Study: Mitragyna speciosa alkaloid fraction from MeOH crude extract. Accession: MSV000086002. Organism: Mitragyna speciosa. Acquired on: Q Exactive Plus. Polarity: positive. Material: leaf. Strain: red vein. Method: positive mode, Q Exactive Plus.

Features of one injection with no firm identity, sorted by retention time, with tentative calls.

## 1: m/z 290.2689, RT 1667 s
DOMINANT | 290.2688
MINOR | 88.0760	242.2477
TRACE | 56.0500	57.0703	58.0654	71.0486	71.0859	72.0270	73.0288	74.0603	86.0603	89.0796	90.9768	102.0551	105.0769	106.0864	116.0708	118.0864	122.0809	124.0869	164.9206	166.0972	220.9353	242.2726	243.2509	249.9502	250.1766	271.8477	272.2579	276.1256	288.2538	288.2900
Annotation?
Ion C16H36NO3+, likely [M+H]+ of C16H35NO3; structure open. Likely class: Organonitrogen compounds.
Peaks: 56.0500 = C3H6N+ | 57.0703 = C4H9+ | 58.0654 = C3H8N+ | 71.0859 = C5H11+ | 73.0288 = C3H5O2+ | 74.0603 = C3H8NO+ | 86.0603 = C4H8NO+ | 88.0760 = C4H10NO+ | 102.0551 = C4H8NO2+ | 116.0708 = C5H10NO2+ | 118.0864 = C5H12NO2+ | 122.0809 = C4H12NO3+ | 242.2477 = C15H32NO+ (CH4O2 lost) | 272.2579 = C16H34NO2+ (H2O lost) | 290.2688 = C16H36NO3+ (precursor)
Possible structures for C16H35NO3 [M+H]+ (probability): N,N-bis(2-hydroxyethyl)dodecan-1-amine oxide, CCCCCCCCCCCC[N+]([O-])(CCO)CCO, p=49% | none of these, p=51%

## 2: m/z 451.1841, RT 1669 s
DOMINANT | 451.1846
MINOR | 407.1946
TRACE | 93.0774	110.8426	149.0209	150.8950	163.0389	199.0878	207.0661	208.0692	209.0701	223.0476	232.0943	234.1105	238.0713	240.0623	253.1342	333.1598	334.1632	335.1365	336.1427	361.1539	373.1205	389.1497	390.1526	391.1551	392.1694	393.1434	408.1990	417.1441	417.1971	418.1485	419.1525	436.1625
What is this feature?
Best ion formula, uncertain: C23H28N2NaO6+.
Peaks: 149.0209 = C6H6NaO3+ | 163.0389 = C9H7O3+ | 199.0878 = C12H11N2O+ | 207.0661 = C11H11O4+ | 209.0701 = C13H9N2O+ | 223.0476 = C11H8N2NaO2+ | 232.0943 = C11H15NNaO3+ | 234.1105 = C11H17NNaO3+ | 238.0713 = C11H12NO5+ | 240.0623 = C12H11NNaO3+ | 253.1342 = C16H17N2O+ | 333.1598 = C21H21N2O2+ | 335.1365 = C18H20N2NaO3+ | 407.1946 = C22H28N2NaO4+ (CO2 lost) | 451.1846 = C23H28N2NaO6+ (precursor)

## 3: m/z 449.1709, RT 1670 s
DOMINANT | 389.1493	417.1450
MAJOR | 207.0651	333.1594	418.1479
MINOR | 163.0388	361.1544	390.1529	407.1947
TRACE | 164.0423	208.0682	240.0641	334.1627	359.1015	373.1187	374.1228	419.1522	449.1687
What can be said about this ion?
Best ion formula, uncertain: C25H25N2O6+.
Peaks: 163.0388 = C9H7O3+ | 207.0651 = C11H11O4+ | 333.1594 = C21H21N2O2+ | 359.1015 = C21H15N2O4+ (C4H10O2 lost) | 361.1544 = C22H21N2O3+ (C3H4O3 lost) | 373.1187 = C22H17N2O4+ (C3H8O2 lost) | 389.1493 = C23H21N2O4+ (C2H4O2 lost) | 417.1450 = C24H21N2O5+ (CH4O lost) | 449.1687 = C25H25N2O6+ (precursor)

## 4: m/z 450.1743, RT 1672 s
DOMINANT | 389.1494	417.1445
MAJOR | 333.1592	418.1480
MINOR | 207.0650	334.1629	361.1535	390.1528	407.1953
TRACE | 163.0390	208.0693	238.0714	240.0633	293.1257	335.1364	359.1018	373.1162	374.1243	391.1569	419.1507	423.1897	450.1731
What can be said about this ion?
Candidate ion formulas, none certain: C22H28NO9+ (84% of fragment height).

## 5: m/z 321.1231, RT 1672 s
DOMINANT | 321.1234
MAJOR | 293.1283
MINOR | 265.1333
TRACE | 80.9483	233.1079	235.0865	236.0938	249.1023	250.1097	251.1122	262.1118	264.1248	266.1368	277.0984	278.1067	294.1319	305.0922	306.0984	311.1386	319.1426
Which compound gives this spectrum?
Ion C19H17N2O3+, likely [M+H]+ of C19H16N2O3; structure open.
Peaks: 235.0865 = C15H11N2O+ (C4H6O2 lost) | 249.1023 = C16H13N2O+ (C3H4O2 lost) | 250.1097 = C16H14N2O+• | 265.1333 = C17H17N2O+ (C2O2 lost) | 293.1283 = C18H17N2O2+ (CO lost) | 305.0922 = C18H13N2O3+ (CH4 lost) | 321.1234 = C19H17N2O3+ (precursor)

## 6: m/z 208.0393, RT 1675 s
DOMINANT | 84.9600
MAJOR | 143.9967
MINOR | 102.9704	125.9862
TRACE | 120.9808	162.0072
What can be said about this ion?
Reads as calcium adduct ion (CaC7H10N3O2+).

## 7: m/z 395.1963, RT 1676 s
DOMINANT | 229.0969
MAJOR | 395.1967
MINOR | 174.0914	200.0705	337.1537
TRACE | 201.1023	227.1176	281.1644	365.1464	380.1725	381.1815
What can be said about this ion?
Ion C23H27N2O4+, likely [M+H]+ of C23H26N2O4; structure open.
Peaks: 174.0914 = C11H12NO+ | 200.0705 = C12H10NO2+ | 201.1023 = C12H13N2O+ | 227.1176 = C14H15N2O+ | 229.0969 = C13H13N2O2+ | 337.1537 = C20H21N2O3+ (C3H6O lost) | 381.1815 = C22H25N2O4+ (CH2 lost) | 395.1967 = C23H27N2O4+ (precursor)

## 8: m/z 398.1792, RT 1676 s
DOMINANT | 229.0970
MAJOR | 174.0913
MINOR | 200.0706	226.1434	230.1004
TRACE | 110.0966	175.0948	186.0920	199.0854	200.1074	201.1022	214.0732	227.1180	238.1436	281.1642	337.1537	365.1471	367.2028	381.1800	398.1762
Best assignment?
Ion C22H25N2O5+, likely [M+H]+ of C22H24N2O5; structure open. What was isolated is the M+1 isotope of that ion.

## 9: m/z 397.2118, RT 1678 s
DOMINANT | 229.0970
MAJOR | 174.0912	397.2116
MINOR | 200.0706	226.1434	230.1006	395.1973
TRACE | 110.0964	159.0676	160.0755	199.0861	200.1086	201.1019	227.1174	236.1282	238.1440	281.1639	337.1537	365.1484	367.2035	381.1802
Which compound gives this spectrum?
Candidate ion formulas, none certain: C23H29N2O4+ (89% of fragment height). If right, neutral C23H28N2O4, [M+H]+. If C23H29N2O4+: fragments: 381.1802 C22H25N2O4+, 367.2035 C22H27N2O3+, 337.1537 C20H21N2O3+, 281.1639 C18H21N2O+, 238.1440 C13H20NO3+, 229.0970 C13H13N2O2+, 227.1174 C14H15N2O+, 226.1434 C12H20NO3+, 201.1019 C12H13N2O+, 200.0706 C12H10NO2+, 174.0912 C11H12NO+, 110.0964 C7H12N+.

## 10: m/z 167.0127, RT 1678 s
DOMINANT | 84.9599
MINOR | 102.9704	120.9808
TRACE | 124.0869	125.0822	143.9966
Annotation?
Reads as inorganic or metal-containing ion.

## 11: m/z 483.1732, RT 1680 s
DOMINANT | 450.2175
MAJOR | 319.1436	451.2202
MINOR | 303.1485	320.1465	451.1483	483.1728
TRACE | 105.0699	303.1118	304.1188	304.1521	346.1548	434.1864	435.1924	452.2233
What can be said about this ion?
Composition C23H28N2NaO8+; not identified further. This ion alone may not settle the call.

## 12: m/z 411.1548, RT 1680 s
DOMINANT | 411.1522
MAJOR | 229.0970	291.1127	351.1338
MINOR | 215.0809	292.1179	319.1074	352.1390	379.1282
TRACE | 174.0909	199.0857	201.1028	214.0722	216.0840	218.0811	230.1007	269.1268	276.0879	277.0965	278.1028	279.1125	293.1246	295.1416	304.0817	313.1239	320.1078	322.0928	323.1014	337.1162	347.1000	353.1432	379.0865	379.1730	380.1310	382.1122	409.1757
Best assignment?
Mass differences fit CH4O to 379.1282, C2H4O2 to 351.1338.

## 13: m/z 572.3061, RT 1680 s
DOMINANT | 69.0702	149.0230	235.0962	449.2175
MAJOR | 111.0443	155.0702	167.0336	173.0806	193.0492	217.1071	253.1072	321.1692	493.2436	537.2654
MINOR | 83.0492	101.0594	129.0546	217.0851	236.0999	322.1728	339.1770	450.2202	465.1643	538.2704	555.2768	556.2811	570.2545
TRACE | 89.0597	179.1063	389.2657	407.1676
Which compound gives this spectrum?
Best ion formula, uncertain: C28H46NO11+.
Peaks: 69.0702 = C5H9+ | 83.0492 = C5H7O+ | 89.0597 = C4H9O2+ | 101.0594 = C5H9O2+ | 111.0443 = C6H7O2+ | 129.0546 = C6H9O3+ | 149.0230 = C8H5O3+ | 155.0702 = C8H11O3+ | 167.0336 = C8H7O4+ | 173.0806 = C8H13O4+ | 179.1063 = C11H15O2+ | 193.0492 = C10H9O4+ | 217.0851 = C13H13O3+ | 217.1071 = C10H17O5+ | 235.0962 = C13H15O4+ | 253.1072 = C13H17O5+ | 321.1692 = C18H25O5+ | 493.2436 = C26H37O9+ (C2H9NO2 lost)

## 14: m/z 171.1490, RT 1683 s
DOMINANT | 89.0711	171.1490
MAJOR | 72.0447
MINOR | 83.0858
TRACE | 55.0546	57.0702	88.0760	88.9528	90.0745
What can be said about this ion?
Ion C9H19N2O+, likely [M+H]+ of C9H18N2O; structure open.
Peaks: 55.0546 = C4H7+ | 72.0447 = C3H6NO+ (C6H13N lost) | 83.0858 = C6H11+ (C3H8N2O lost) | 89.0711 = C3H9N2O+ (C6H10 lost) | 171.1490 = C9H19N2O+ (precursor)
Possible structures for C9H18N2O [M+H]+ (probability): 3-Cyclohexyl-1,1-dimethylurea, CN(C)C(=O)NC1CCCCC1, p=14% | none of these, p=86%

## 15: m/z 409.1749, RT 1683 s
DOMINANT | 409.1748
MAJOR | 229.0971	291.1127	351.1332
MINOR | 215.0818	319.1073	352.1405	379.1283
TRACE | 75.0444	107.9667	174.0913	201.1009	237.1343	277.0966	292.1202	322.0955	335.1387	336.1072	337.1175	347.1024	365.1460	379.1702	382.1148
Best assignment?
Best ion formula, uncertain: C21H26N2NaO5+. This ion alone may not settle the call.
Peaks: 75.0444 = C3H7O2+ | 174.0913 = C11H12NO+ | 201.1009 = C10H14N2NaO+ | 215.0818 = C12H11N2O2+ | 229.0971 = C13H13N2O2+ | 291.1127 = C18H15N2O2+ | 365.1460 = C19H22N2NaO4+ (C2H4O lost) | 379.1283 = C19H20N2NaO5+ (C2H6 lost) | 409.1748 = C21H26N2NaO5+ (precursor)

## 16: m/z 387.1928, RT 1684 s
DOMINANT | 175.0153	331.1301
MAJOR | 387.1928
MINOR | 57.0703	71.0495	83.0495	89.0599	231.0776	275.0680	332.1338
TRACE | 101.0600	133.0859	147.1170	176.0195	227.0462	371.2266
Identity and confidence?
Best ion formula, uncertain: C21H27N2O5+.
Peaks: 57.0703 = C4H9+ | 71.0495 = C4H7O+ | 83.0495 = C5H7O+ | 101.0600 = C5H9O2+ | 227.0462 = C12H7N2O3+ | 231.0776 = C12H11N2O3+ | 275.0680 = C13H11N2O5+ | 331.1301 = C17H19N2O5+ (C4H8 lost) | 387.1928 = C21H27N2O5+ (precursor)
